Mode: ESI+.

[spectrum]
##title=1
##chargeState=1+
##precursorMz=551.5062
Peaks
123.0745 <114>
125.1521 <55>
137.0791 <130>
151.1407 <72>
165.1475 <48>
221.2158 <85>
239.1816 <999> [C18H23+]
495.3502 <81>
Call: Ion formula probably C35H67O4+. It comes off at 1403 s.

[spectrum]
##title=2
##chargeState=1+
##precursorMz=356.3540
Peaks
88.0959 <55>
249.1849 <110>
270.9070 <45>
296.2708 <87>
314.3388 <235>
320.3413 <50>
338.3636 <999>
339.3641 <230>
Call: Ion formula probably C22H46NO2+. Some main peaks are unassigned, so the spectrum may be mixed. It comes off at 1405 s.

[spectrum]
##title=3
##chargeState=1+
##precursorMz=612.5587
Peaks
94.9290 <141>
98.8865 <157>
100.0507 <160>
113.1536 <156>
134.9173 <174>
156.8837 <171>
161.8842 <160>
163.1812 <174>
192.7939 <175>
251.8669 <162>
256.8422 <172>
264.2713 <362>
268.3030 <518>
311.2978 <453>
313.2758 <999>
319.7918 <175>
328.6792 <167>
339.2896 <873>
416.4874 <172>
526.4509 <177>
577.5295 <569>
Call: The ion is C37H74NO5+. This scan alone may not settle the call. It comes off at 1408 s.

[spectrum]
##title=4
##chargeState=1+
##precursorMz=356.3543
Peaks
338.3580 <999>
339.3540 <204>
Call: Ion formula probably C22H46NO2+. Some main peaks are unassigned, so the spectrum may be mixed. It comes off at 1413 s.

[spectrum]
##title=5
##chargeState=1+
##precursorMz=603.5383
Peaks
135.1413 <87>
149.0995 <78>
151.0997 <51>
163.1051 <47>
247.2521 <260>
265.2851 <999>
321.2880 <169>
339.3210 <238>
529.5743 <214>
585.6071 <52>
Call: Ion formula probably C39H71O4+. This scan alone may not settle the call. Some main peaks are unassigned, so the spectrum may be mixed. It comes off at 1413 s.

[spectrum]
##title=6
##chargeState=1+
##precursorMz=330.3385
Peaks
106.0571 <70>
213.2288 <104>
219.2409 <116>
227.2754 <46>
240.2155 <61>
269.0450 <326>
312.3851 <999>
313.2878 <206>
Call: Ion formula probably C20H44NO2+. Some main peaks are unassigned, so the spectrum may be mixed. It comes off at 1417 s.

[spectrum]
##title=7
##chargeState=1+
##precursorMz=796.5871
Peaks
120.9669 <557>
145.9987 <53> [C2H6NNaO3P+]
164.0094 <999> [C2H8NNaO4P+]
184.0745 <127>
441.2404 <68> [C21H39NaO6P+]
633.5858 <859> [C41H77O4+]
655.5677 <797> [C41H76NaO4+]
753.5451 <175> [C41H79NaO8P+ (loss of C2H5N)]
796.5823 <154> [C43H84NNaO8P+ (precursor)]
Call: Ion formula probably C43H84NNaO8P+. Likely class: Glycerophospholipids. It comes off at 1417 s.

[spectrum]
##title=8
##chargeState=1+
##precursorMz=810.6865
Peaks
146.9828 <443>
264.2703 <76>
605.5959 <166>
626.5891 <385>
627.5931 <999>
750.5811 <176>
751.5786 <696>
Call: Ion formula probably C48H92NO8+. It comes off at 1418 s.

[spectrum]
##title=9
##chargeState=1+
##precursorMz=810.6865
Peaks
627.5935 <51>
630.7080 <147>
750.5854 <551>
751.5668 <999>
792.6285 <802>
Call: Ion formula probably C48H92NO8+. This scan alone may not settle the call. Some main peaks are unassigned, so the spectrum may be mixed. It comes off at 1418 s.

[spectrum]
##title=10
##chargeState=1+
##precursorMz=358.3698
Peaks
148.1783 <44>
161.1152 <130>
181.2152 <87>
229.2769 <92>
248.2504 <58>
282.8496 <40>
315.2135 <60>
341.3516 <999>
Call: Ion formula probably C22H48NO2+. It comes off at 1420 s.

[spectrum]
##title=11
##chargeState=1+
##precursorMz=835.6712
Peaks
652.6640 <61> [C42H86NO3+]
776.6614 <999> [C47H89N2O4P+•]
777.3078 <441>
Call: Probably SM 42:2;O2, C47H93N2O6P, as [M+Na]+. This scan alone may not settle the call. It comes off at 1421 s.

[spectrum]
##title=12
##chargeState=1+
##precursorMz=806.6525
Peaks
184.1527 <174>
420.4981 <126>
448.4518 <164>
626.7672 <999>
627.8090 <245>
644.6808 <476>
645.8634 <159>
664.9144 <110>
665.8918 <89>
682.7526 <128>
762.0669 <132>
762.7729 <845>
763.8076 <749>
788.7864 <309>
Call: The ion is C46H89NNaO8+. This ion alone may not settle the call. It comes off at 1422 s.

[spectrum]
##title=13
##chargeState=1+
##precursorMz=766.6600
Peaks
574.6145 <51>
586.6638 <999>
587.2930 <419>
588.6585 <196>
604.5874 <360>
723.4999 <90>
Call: The ion is C46H88NO7+. This scan alone may not settle the call. It comes off at 1423 s.

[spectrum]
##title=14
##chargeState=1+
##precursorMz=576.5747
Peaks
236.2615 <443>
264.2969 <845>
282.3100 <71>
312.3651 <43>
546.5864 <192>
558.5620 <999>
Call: Ion formula probably C38H74NO2+. Some main peaks are unassigned, so the spectrum may be mixed. It comes off at 1427 s.

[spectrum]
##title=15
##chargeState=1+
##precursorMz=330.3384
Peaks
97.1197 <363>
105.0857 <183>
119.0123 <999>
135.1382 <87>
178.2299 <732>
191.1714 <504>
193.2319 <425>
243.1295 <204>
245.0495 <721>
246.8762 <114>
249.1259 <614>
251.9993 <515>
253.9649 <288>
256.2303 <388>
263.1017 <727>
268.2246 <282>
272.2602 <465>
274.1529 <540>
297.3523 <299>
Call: Ion formula probably C20H44NO2+. Some main peaks are unassigned, so the spectrum may be mixed. It comes off at 1429 s.

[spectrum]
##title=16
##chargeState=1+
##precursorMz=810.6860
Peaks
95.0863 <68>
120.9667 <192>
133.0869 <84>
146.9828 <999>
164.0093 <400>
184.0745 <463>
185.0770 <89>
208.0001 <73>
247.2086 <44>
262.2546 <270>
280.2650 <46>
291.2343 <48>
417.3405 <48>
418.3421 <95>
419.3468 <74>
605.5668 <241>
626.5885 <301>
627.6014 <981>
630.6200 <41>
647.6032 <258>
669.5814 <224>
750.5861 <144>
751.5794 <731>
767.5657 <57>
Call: Fragments with one fitting formula: 133.0869 C6H13O3+, 95.0863 C7H11+. It comes off at 1430 s.

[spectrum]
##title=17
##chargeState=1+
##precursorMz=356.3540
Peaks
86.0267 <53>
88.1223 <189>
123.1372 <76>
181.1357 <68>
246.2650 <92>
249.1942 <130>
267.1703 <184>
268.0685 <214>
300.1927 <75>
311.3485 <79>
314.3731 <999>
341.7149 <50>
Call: Ion formula probably C22H46NO2+. Some main peaks are unassigned, so the spectrum may be mixed. It comes off at 1433 s.

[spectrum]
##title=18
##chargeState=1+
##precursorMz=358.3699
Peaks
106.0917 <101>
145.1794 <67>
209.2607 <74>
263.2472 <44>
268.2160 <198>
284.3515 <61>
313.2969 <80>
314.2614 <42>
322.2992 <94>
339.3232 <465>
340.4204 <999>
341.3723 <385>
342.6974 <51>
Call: Ion formula probably C22H48NO2+. It comes off at 1438 s.

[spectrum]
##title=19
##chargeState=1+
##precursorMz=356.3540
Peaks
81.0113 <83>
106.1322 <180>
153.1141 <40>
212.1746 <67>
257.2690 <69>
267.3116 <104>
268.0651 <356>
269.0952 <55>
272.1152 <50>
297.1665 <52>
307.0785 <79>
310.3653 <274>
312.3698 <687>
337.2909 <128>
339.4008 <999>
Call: Ion formula probably C22H46NO2+. Some main peaks are unassigned, so the spectrum may be mixed. It comes off at 1442 s.

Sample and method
Species: Homo sapiens
Acquired on: LTQ Orbitrap Velos
Preparation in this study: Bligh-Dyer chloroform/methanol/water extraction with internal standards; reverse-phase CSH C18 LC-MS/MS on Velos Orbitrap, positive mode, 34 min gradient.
Sample metadata: treatment: viral protein NSP13 plasmid; time: 48 h; material: cells; strain: HEK293T
Data set: A global lipid map reveals host dependency factors conserved across SARS-CoV-2 variants
Keywords: SARS-CoV-2, coronavirus, COVID-19, lipidomics, triacylglycerol, lipid droplets
